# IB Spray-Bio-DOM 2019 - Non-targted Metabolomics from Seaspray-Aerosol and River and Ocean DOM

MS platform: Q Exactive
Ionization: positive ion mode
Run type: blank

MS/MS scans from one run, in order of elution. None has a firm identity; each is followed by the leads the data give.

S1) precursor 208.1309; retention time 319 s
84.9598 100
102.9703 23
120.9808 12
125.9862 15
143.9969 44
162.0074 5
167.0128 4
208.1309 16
Ion formula C10H19NNaO2+; adduct and structure open. This ion alone may not settle the call. Much of the strong signal is not assigned to this ion.

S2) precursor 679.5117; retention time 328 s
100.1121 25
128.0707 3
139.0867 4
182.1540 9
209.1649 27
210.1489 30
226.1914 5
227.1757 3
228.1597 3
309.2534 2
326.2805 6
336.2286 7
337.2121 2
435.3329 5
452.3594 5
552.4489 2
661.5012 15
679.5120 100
Tentatively O=C1CCCCC(=O)NCCCCCCNC(=O)CCCCC(=O)NCCCCCCNC(=O)CCCCC(=O)NCCCCCCN1 or a related isomer (C36H66N6O6, [M+H]+). Likely class: Lactams. Estimated probability 0.51.
Annotated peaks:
  100.1121 = C6H14N+
  128.0707 = C6H10NO2+
  139.0867 = C7H11N2O+
  182.1540 = C11H20NO+
  209.1649 = C12H21N2O+
  210.1489 = C12H20NO2+
  226.1914 = C12H24N3O+
  227.1757 = C12H23N2O2+
  228.1597 = C12H22NO3+
  309.2534 = C18H33N2O2+
  326.2805 = C18H36N3O2+
  336.2286 = C18H30N3O3+
  337.2121 = C18H29N2O4+
  435.3329 = C24H43N4O3+
  452.3594 = C24H46N5O3+
  552.4489 = C30H58N5O4+
  661.5012 = C36H65N6O5+ (loss of H2O)
  679.5120 = C36H67N6O6+ precursor
Ranked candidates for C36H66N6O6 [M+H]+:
  O=C1CCCCC(=O)NCCCCCCNC(=O)CCCCC(=O)NCCCCCCNC(=O)CCCCC(=O)NCCCCCCN1: 0.35
  other: 0.65

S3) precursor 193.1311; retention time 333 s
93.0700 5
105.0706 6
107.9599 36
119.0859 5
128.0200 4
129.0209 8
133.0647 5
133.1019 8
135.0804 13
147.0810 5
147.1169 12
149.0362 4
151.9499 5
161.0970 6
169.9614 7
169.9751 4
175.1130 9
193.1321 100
Ion formula C9H18N2NaO+; adduct and structure open. This ion alone may not settle the call.

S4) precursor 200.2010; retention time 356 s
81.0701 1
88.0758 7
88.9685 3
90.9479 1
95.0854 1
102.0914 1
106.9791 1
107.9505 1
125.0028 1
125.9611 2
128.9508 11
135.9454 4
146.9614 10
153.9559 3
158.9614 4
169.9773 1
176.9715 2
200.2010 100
C12H26NO+; most likely C12H25NO as [M+H]+. No structure assigned.

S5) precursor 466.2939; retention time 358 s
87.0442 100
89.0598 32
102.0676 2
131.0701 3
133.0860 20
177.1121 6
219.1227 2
Tentative formulas, best first: C22H45NO7P+ 0.51. If C22H45NO7P+: peaks explained: 177.1121 C8H17O4+, 133.0860 C6H13O3+, 89.0598 C4H9O2+, 87.0442 C4H7O2+.

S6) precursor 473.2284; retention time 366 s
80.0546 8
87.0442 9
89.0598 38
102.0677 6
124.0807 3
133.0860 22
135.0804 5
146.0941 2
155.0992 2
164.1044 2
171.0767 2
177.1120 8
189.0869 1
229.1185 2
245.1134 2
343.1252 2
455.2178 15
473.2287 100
Losses from the precursor: H2O to 455.2178. Tentative formulas, best first: C25H33N2O7+ 0.90. If right, neutral C25H32N2O7, [M+H]+. If C25H33N2O7+: peaks explained: 455.2178 C25H31N2O6+, 245.1134 C10H17N2O5+, 229.1185 C10H17N2O4+, 171.0767 C7H11N2O3+, 135.0804 C9H11O+, 87.0442 C4H7O2+.

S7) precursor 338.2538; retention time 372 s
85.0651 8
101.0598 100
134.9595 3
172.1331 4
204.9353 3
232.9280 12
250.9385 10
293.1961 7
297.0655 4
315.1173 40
C16H36NO6+; most likely C16H32O6 as [M+NH4]+. No structure assigned. Estimated probability 0.81.
Annotated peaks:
  85.0651 = C5H9O+
  101.0598 = C5H9O2+
  293.1961 = C14H29O6+ (loss of C2H7N)

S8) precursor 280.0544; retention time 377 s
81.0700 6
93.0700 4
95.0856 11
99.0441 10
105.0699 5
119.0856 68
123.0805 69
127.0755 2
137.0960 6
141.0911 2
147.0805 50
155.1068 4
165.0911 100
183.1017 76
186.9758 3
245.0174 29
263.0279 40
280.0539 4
C10H19BrNO3+; most likely C10H15BrO3 as [M+NH4]+. No structure assigned. Estimated probability 0.91.
Annotated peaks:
  81.0700 = C6H9+
  95.0856 = C7H11+
  99.0441 = C5H7O2+
  105.0699 = C8H9+
  119.0856 = C9H11+
  123.0805 = C8H11O+
  137.0960 = C9H13O+
  147.0805 = C10H11O+
  155.1068 = C9H15O2+
  245.0174 = C10H14BrO2+ (loss of H2O + NH3)
  263.0279 = C10H16BrO3+ (loss of NH3)
  280.0539 = C10H19BrNO3+ precursor

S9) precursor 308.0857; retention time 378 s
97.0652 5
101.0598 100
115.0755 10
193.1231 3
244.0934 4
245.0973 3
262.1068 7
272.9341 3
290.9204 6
Fragments with one fitting formula: 115.0755 C6H11O2+, 101.0598 C5H9O2+. Tentative formulas, best first: C11H15N3NaO6+ 0.11.

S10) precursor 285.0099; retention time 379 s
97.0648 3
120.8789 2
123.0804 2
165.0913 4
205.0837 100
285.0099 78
Tentative composition C10H15BrNaO3+. Estimated probability 0.59.
Annotated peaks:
  165.0913 = C10H13O2+
  205.0837 = C10H14NaO3+ (loss of HBr)
  285.0099 = C10H15BrNaO3+ precursor

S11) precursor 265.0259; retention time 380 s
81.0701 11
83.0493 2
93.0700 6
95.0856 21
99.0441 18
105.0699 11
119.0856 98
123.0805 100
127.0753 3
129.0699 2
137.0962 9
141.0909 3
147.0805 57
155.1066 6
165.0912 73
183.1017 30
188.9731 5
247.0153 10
Losses from the precursor: H2O to 247.0153. Fragments with one fitting formula: 105.0699 C8H9+, 99.0441 C5H7O2+.

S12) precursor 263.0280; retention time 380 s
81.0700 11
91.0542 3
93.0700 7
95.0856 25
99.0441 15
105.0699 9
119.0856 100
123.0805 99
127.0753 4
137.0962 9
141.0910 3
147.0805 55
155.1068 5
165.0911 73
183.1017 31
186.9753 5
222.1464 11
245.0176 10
Tentative composition C10H16BrO3+. Estimated probability 0.67.
Annotated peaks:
  81.0700 = C6H9+
  93.0700 = C7H9+
  95.0856 = C7H11+
  99.0441 = C5H7O2+
  105.0699 = C8H9+
  119.0856 = C9H11+
  123.0805 = C8H11O+
  127.0753 = C7H11O2+
  137.0962 = C9H13O+
  147.0805 = C10H11O+
  155.1068 = C9H15O2+
  165.0911 = C10H13O2+ (loss of H3BrO)
  183.1017 = C10H15O3+ (loss of HBr)
  186.9753 = C7H8BrO+ (loss of C3H8O2)
  245.0176 = C10H14BrO2+ (loss of H2O)

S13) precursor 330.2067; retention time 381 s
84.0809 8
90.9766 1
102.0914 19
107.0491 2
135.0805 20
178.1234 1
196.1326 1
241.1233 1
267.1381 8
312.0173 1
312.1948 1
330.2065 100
Tentatively CN(C)CC(O)COc1ccc(C(C)(C)c2ccc(O)cc2)cc1 or a related isomer (C20H27NO3, [M+H]+). Likely class: Benzene and substituted derivatives. Estimated probability 0.51.
Annotated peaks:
  84.0809 = C5H10N+
  102.0914 = C5H12NO+
  107.0491 = C7H7O+
  135.0805 = C9H11O+
  178.1234 = C11H16NO+
  267.1381 = C18H19O2+ (loss of C2H9NO)
  330.2065 = C20H28NO3+ precursor
Ranked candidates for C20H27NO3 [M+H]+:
  CN(C)CC(O)COc1ccc(C(C)(C)c2ccc(O)cc2)cc1: 0.35
  CCNCC(O)COc1ccc(C(C)(C)c2ccc(O)cc2)cc1 (in silico): 0.07
  other: 0.58

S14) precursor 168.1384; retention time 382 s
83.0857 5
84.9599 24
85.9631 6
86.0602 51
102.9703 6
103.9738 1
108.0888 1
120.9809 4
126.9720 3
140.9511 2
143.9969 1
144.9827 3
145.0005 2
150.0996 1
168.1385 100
C10H18NO+; most likely C10H17NO as [M+H]+. No structure assigned. Estimated probability 0.74.
Annotated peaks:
  83.0857 = C6H11+ (loss of C4H7NO)
  86.0602 = C4H8NO+ (loss of C6H10)
  168.1385 = C10H18NO+ precursor
Ranked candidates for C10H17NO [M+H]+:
  1-Cyclohexylpyrrolidin-2-one, O=C1CCCN1C1CCCCC1: 0.12
  other: 0.88

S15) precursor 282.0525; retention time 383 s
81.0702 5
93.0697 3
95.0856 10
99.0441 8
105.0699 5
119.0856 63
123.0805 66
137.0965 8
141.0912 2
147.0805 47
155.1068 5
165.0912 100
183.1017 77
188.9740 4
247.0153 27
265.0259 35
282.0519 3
Losses from the precursor: NH3 to 265.0259, H2O + NH3 to 247.0153. Fragments with one fitting formula: 165.0912 C10H13O2+, 123.0805 C8H11O+, 119.0856 C9H11+, 99.0441 C5H7O2+, 95.0856 C7H11+.

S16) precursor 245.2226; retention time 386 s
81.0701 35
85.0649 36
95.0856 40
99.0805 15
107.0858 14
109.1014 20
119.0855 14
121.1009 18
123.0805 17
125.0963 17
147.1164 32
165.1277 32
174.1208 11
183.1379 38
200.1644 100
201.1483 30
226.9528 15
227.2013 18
Losses from the precursor: C2H7N to 200.1644. Fragments with one fitting formula: 109.1014 C8H13+, 99.0805 C6H11O+, 95.0856 C7H11+, 85.0649 C5H9O+, 81.0701 C6H9+. Tentative formulas, best first: C13H29N2O2+ 0.17.

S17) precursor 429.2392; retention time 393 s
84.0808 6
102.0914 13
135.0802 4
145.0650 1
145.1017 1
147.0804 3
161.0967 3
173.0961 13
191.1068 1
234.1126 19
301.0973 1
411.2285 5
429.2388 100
C24H33N2O5+; most likely C24H32N2O5 as [M+H]+. No structure assigned. Estimated probability 0.83.
Annotated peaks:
  84.0808 = C5H10N+
  102.0914 = C5H12NO+
  135.0802 = C9H11O+
  145.0650 = C10H9O+
  145.1017 = C11H13+
  147.0804 = C10H11O+
  161.0967 = C11H13O+
  173.0961 = C12H13O+
  191.1068 = C12H15O2+
  234.1126 = C13H16NO3+
  411.2285 = C24H31N2O4+ (loss of H2O)
  429.2388 = C24H33N2O5+ precursor

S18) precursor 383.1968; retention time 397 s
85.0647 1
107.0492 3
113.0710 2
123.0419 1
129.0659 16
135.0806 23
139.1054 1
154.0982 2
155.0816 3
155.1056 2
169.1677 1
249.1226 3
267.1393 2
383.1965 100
Tentative composition C22H27N2O4+. Estimated probability 0.76.
Annotated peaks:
  85.0647 = C5H9O+
  107.0492 = C7H7O+
  113.0710 = C5H9N2O+
  129.0659 = C5H9N2O2+
  135.0806 = C9H11O+
  155.0816 = C7H11N2O2+
  249.1226 = C13H17N2O3+
  383.1965 = C22H27N2O4+ precursor

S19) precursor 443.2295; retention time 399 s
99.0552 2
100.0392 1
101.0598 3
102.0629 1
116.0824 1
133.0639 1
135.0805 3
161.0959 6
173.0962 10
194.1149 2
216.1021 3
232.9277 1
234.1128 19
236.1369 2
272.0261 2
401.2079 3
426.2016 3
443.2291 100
C23H31N4O5+; most likely C23H30N4O5 as [M+H]+. No structure assigned. Estimated probability 0.73.
Annotated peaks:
  99.0552 = C4H7N2O+
  100.0392 = C4H6NO2+
  101.0598 = C5H9O2+
  116.0824 = C4H10N3O+
  135.0805 = C9H11O+
  161.0959 = C11H13O+
  173.0962 = C12H13O+
  216.1021 = C13H14NO2+
  234.1128 = C13H16NO3+
  401.2079 = C22H29N2O5+ (loss of CH2N2)
  426.2016 = C23H28N3O5+ (loss of NH3)
  443.2291 = C23H31N4O5+ precursor

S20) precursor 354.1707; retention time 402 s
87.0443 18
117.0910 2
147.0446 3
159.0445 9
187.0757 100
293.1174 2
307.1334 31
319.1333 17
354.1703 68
C16H29NNaO4S+; most likely C16H29NO4S as [M+Na]+. No structure assigned. This ion alone may not settle the call. Estimated probability 0.78.
Annotated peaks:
  87.0443 = C4H7O2+
  307.1334 = C15H24NaO3S+ (loss of CH5NO)
  354.1703 = C16H29NNaO4S+ precursor

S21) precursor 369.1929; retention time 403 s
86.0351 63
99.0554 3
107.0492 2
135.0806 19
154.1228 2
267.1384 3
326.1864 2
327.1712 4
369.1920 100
Fragments with one fitting formula: 135.0806 C9H11O+, 99.0554 C4H7N2O+. Tentative formulas, best first: C20H25N4O3+ 0.39.

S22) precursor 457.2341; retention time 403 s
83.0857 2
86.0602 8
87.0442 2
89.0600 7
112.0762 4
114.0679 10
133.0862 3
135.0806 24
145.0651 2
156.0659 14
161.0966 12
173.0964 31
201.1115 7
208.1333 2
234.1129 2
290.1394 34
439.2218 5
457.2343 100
Tentative formulas, best first: C25H33N2O6+ 0.66. If right, neutral C25H32N2O6, [M+H]+. If C25H33N2O6+: fragments: 439.2218 C25H31N2O5+, 290.1394 C16H20NO4+, 234.1129 C13H16NO3+, 208.1333 C12H18NO2+, 201.1115 C10H17O4+, 173.0964 C12H13O+, 161.0966 C11H13O+, 156.0659 C7H10NO3+, 145.0651 C10H9O+, 135.0806 C9H11O+, 112.0762 C6H10NO+, 87.0442 C4H7O2+, 86.0602 C4H8NO+, 83.0857 C6H11+.

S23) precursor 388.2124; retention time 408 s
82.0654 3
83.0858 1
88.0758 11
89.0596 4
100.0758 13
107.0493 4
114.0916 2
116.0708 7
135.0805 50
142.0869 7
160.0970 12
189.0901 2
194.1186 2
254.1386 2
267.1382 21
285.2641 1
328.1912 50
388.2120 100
C22H30NO5+; most likely C22H29NO5 as [M+H]+. No structure assigned. Estimated probability 0.89.
Annotated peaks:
  82.0654 = C5H8N+
  88.0758 = C4H10NO+
  100.0758 = C5H10NO+
  107.0493 = C7H7O+
  116.0708 = C5H10NO2+
  135.0805 = C9H11O+
  142.0869 = C7H12NO2+
  160.0970 = C7H14NO3+
  254.1386 = C13H20NO4+
  267.1382 = C18H19O2+
  328.1912 = C20H26NO3+ (loss of C2H4O2)
  388.2120 = C22H30NO5+ precursor

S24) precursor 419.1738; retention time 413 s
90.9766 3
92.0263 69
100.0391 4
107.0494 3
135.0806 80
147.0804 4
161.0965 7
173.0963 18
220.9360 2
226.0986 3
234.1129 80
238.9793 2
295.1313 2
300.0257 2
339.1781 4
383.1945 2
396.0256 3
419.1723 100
Fragments with one fitting formula: 135.0806 C9H11O+. Tentative formulas, best first: C21H28N2O5P+ 0.19.

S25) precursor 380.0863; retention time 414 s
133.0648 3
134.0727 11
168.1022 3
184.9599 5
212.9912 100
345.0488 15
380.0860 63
Tentative composition C18H23BrNO3+. Estimated probability 0.77.
Annotated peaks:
  134.0727 = C9H10O+•
  184.9599 = C7H6BrO+
  212.9912 = C9H10BrO+
  345.0488 = C18H18BrO2+ (loss of H2O + NH3)
  380.0860 = C18H23BrNO3+ precursor
